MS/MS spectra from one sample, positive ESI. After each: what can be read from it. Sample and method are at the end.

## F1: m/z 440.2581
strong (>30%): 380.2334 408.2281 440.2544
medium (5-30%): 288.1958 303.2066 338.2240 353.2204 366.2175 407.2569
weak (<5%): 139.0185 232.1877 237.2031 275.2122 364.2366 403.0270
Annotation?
Best ion formula, uncertain: C25H34N3O4+. A better scan would help confirm this. Estimated probability 0.89. Retention time: 74.0 min.
Peak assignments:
  440.2544 C25H34N3O4+ (precursor)
  408.2281 C24H30N3O3+ (CH4O lost)
  380.2334 C23H30N3O2+ (C2H4O2 lost)
  366.2175 C22H28N3O2+ (C3H6O2 lost)
  338.2240 C21H28N3O+
  303.2066 C18H27N2O2+
  288.1958 C18H26NO2+

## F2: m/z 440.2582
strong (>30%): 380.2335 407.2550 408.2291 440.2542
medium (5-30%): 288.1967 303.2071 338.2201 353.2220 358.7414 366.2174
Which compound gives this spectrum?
Best ion formula, uncertain: C25H34N3O4+. A better scan would help confirm this. Estimated probability 0.90. Retention time: 74.0 min.
Peak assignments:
  440.2542 C25H34N3O4+ (precursor)
  408.2291 C24H30N3O3+ (CH4O lost)
  380.2335 C23H30N3O2+ (C2H4O2 lost)
  366.2174 C22H28N3O2+ (C3H6O2 lost)
  353.2220 C22H29N2O2+ (C3H5NO2 lost)
  303.2071 C18H27N2O2+
  288.1967 C18H26NO2+

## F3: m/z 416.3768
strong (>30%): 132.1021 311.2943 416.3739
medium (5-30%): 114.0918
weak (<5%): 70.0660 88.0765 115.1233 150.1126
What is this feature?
Tentatively CCCCCCCCCCCCCCCCCC(=O)OCCN(CCO)CCO or a related isomer (C24H49NO4, [M+H]+). Likely class: Fatty Acyls. Estimated probability 0.64. Retention time: 74.0 min.
Peak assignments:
  416.3739 C24H50NO4+ (precursor)
  311.2943 C20H39O2+
  150.1126 C6H16NO3+
  132.1021 C6H14NO2+
  114.0918 C6H12NO+
Chance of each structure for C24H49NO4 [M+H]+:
  64% CCCCCCCCCCCCCCCCCC(=O)OCCN(CCO)CCO
  36% something else

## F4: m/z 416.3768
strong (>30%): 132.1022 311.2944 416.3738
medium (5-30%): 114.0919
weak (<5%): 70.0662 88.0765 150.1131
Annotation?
Tentatively CCCCCCCCCCCCCCCCCC(=O)OCCN(CCO)CCO or a related isomer (C24H49NO4, [M+H]+). Likely class: Fatty Acyls. Estimated probability 0.64. Retention time: 74.0 min.
Peak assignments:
  416.3738 C24H50NO4+ (precursor)
  311.2944 C20H39O2+
  132.1022 C6H14NO2+
  114.0919 C6H12NO+
  88.0765 C4H10NO+
Chance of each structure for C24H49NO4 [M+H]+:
  64% CCCCCCCCCCCCCCCCCC(=O)OCCN(CCO)CCO
  36% something else

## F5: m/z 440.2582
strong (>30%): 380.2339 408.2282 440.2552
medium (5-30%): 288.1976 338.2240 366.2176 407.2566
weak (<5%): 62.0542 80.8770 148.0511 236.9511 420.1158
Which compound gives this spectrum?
Composition C25H34N3O4+; not identified further. A better scan would help confirm this. Estimated probability 0.91. Retention time: 74.0 min.
Peak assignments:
  440.2552 C25H34N3O4+ (precursor)
  408.2282 C24H30N3O3+ (CH4O lost)
  380.2339 C23H30N3O2+ (C2H4O2 lost)
  366.2176 C22H28N3O2+ (C3H6O2 lost)
  338.2240 C21H28N3O+
  288.1976 C18H26NO2+
  148.0511 C7H6N3O+

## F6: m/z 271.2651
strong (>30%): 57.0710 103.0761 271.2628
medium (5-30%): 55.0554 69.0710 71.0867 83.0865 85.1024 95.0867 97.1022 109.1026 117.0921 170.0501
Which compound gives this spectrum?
Composition C17H35O2+; not identified further. A better scan would help confirm this. Retention time: 74.1 min.

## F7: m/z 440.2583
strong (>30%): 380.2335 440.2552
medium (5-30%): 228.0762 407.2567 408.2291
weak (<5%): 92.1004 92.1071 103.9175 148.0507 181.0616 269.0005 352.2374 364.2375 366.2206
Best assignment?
Best ion formula, uncertain: C25H34N3O4+. A better scan would help confirm this. Estimated probability 0.86. Retention time: 74.1 min.
Peak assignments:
  440.2552 C25H34N3O4+ (precursor)
  408.2291 C24H30N3O3+ (CH4O lost)
  380.2335 C23H30N3O2+ (C2H4O2 lost)
  364.2375 C23H30N3O+ (C2H4O3 lost)
  228.0762 C12H10N3O2+
  181.0616 C8H9N2O3+
  148.0507 C7H6N3O+

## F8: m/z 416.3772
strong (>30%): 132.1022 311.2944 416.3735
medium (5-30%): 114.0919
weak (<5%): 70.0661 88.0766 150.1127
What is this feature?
Tentatively CCCCCCCCCCCCCCCCCC(=O)OCCN(CCO)CCO or a related isomer (C24H49NO4, [M+H]+). Likely class: Fatty Acyls. Estimated probability 0.64. Retention time: 74.1 min.
Peak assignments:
  416.3735 C24H50NO4+ (precursor)
  311.2944 C20H39O2+
  132.1022 C6H14NO2+
  114.0919 C6H12NO+
  88.0766 C4H10NO+
Chance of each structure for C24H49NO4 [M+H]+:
  64% CCCCCCCCCCCCCCCCCC(=O)OCCN(CCO)CCO
  36% something else

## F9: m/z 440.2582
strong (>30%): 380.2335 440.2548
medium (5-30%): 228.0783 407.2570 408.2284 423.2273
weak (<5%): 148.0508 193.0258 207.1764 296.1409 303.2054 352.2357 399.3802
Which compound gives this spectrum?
Composition C25H34N3O4+; not identified further. A better scan would help confirm this. Estimated probability 0.93. Retention time: 74.1 min.
Peak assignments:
  440.2548 C25H34N3O4+ (precursor)
  423.2273 C25H31N2O4+ (NH3 lost)
  408.2284 C24H30N3O3+ (CH4O lost)
  380.2335 C23H30N3O2+ (C2H4O2 lost)
  296.1409 C17H18N3O2+
  228.0783 C12H10N3O2+
  148.0508 C7H6N3O+

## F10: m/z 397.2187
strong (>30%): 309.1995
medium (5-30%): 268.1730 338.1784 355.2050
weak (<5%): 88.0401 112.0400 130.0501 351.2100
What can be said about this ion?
Candidate ion formulas, none certain: C20H33N2O4S+, score 0.56. If right, neutral C20H32N2O4S, [M+H]+. Assuming C20H33N2O4S+: fragments: 355.2050 C18H31N2O3S+, 351.2100 C19H31N2O2S+, 338.1784 C18H28NO3S+, 309.1995 C17H29N2OS+, 268.1730 C15H26NOS+. Retention time: 74.1 min.

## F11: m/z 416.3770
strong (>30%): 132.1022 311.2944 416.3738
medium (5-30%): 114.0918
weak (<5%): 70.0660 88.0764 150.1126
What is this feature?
Tentatively CCCCCCCCCCCCCCCCCC(=O)OCCN(CCO)CCO or a related isomer (C24H49NO4, [M+H]+). Estimated probability 0.64. Retention time: 74.1 min.
Peak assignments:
  416.3738 C24H50NO4+ (precursor)
  311.2944 C20H39O2+
  132.1022 C6H14NO2+
  114.0918 C6H12NO+
Chance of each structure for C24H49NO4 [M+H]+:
  64% CCCCCCCCCCCCCCCCCC(=O)OCCN(CCO)CCO
  36% something else

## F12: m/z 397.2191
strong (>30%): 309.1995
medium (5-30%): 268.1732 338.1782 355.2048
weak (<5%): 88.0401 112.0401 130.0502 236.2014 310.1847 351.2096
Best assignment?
Candidate ion formulas, none certain: C20H33N2O4S+, score 0.15. Retention time: 74.1 min.

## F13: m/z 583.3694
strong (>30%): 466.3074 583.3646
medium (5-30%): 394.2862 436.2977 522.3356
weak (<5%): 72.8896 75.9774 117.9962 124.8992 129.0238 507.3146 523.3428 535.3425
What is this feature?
Candidate ion formulas, none certain: C35H51O7+, score 0.09. Retention time: 74.1 min.

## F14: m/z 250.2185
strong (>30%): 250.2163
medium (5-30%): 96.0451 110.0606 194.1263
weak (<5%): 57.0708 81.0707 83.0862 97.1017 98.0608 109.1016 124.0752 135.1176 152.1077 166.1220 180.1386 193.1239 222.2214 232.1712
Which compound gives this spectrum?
Likely formula C16H27NO ([M+H]+, ion C16H28NO+). Estimated probability 0.89. Retention time: 74.1 min.
Peak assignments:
  250.2163 C16H28NO+ (precursor)
  222.2214 C15H28N+ (CO lost)
  180.1386 C11H18NO+ (C5H10 lost)
  152.1077 C9H14NO+ (C7H14 lost)
  124.0752 C7H10NO+
  110.0606 C6H8NO+
  109.1016 C8H13+
  98.0608 C5H8NO+
  97.1017 C7H13+
  96.0451 C5H6NO+
  83.0862 C6H11+
  81.0707 C6H9+
  57.0708 C4H9+

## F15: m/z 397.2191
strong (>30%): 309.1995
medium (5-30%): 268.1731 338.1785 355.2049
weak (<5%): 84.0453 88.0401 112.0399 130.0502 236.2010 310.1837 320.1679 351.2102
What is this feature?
Candidate ion formulas, none certain: C20H33N2O4S+, score 0.39. Retention time: 74.1 min.

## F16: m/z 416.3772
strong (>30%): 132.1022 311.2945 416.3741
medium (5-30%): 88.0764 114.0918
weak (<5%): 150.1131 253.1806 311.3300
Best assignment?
Tentatively CCCCCCCCCCCCCCCCCC(=O)OCCN(CCO)CCO or a related isomer (C24H49NO4, [M+H]+). Likely class: Fatty Acyls. Estimated probability 0.64. Retention time: 74.1 min.
Peak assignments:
  416.3741 C24H50NO4+ (precursor)
  311.2945 C20H39O2+
  132.1022 C6H14NO2+
  114.0918 C6H12NO+
  88.0764 C4H10NO+
Chance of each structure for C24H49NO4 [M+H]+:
  64% CCCCCCCCCCCCCCCCCC(=O)OCCN(CCO)CCO
  36% something else

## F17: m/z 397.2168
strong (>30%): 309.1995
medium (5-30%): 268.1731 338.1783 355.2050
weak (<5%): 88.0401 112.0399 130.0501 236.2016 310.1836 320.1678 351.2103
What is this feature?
Candidate ion formulas, none certain: C20H33N2O4S+, score 0.59. If right, neutral C20H32N2O4S, [M+H]+. Assuming C20H33N2O4S+: main product ions: 355.2050 C18H31N2O3S+, 351.2103 C19H31N2O2S+, 338.1783 C18H28NO3S+, 309.1995 C17H29N2OS+, 268.1731 C15H26NOS+. Losses from the precursor: C2H2O to 355.2050, C5H7NO3 to 268.1731. Retention time: 74.2 min.

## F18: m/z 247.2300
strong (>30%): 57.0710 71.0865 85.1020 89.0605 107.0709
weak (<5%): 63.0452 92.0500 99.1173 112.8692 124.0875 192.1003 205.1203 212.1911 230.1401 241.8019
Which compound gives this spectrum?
Tentatively 2-(2-decoxyethoxy)ethanol, CCCCCCCCCCOCCOCCO or a related isomer (C14H30O3, [M+H]+). Estimated probability 0.69. Retention time: 74.3 min.
Peak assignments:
  107.0709 C4H11O3+
  85.1020 C6H13+
  71.0865 C5H11+
  57.0710 C4H9+
Chance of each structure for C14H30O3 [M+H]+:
  69% 2-(2-decoxyethoxy)ethanol, CCCCCCCCCCOCCOCCO
  31% something else

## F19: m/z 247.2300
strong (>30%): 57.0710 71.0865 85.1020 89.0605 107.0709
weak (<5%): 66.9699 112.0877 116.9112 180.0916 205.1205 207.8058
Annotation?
Likely formula C14H30O3 ([M+H]+, ion C14H31O3+). Estimated probability 0.77. Retention time: 74.3 min.
Peak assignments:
  107.0709 C4H11O3+
  85.1020 C6H13+
  71.0865 C5H11+
  57.0710 C4H9+
Chance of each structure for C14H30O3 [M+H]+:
  35% 2-(2-decoxyethoxy)ethanol, CCCCCCCCCCOCCOCCO
  4% 2-[2-(8-methylnonoxy)ethoxy]ethanol, CC(C)CCCCCCCOCCOCCO
  61% something else

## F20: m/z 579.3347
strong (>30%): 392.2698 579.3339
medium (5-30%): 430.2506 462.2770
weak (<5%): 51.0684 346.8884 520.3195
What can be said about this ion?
Candidate ion formulas, none certain: C35H47O7+, score 0.34. Retention time: 74.3 min.

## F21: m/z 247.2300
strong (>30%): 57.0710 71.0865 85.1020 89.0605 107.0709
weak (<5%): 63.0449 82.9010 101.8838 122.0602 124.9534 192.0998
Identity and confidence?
Likely formula C14H30O3 ([M+H]+, ion C14H31O3+). Estimated probability 0.77. Retention time: 74.3 min.
Peak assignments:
  107.0709 C4H11O3+
  85.1020 C6H13+
  71.0865 C5H11+
  57.0710 C4H9+
Chance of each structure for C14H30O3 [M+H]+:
  35% 2-(2-decoxyethoxy)ethanol, CCCCCCCCCCOCCOCCO
  4% 2-[2-(8-methylnonoxy)ethoxy]ethanol, CC(C)CCCCCCCOCCOCCO
  61% something else

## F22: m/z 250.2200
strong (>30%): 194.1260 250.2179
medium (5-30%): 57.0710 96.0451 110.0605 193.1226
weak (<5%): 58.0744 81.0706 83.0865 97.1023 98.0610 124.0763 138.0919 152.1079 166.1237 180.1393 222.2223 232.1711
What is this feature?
Not annotated. Retention time: 74.3 min.

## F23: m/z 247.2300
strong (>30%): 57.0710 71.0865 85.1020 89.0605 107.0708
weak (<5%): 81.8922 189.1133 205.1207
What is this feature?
Likely formula C14H30O3 ([M+H]+, ion C14H31O3+). Estimated probability 0.77. Retention time: 74.3 min.
Peak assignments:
  107.0708 C4H11O3+
  85.1020 C6H13+
  71.0865 C5H11+
  57.0710 C4H9+
Chance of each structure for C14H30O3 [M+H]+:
  35% 2-(2-decoxyethoxy)ethanol, CCCCCCCCCCOCCOCCO
  4% 2-[2-(8-methylnonoxy)ethoxy]ethanol, CC(C)CCCCCCCOCCOCCO
  61% something else

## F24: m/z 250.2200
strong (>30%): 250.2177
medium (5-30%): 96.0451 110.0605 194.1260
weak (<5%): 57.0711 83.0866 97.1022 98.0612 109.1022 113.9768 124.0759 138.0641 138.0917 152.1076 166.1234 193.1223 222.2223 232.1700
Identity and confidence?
No annotation. Retention time: 74.3 min.

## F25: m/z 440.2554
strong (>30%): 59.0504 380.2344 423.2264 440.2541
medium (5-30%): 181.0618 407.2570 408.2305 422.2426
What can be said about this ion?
Composition C25H34N3O4+; not identified further. Retention time: 74.3 min.

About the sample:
Organism or sample type: Streptomyces coelicolor
Acquired on: Diones UltiMate 3000
Preparation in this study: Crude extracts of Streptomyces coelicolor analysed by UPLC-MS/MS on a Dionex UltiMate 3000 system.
Study: Streptomyces data August 2019
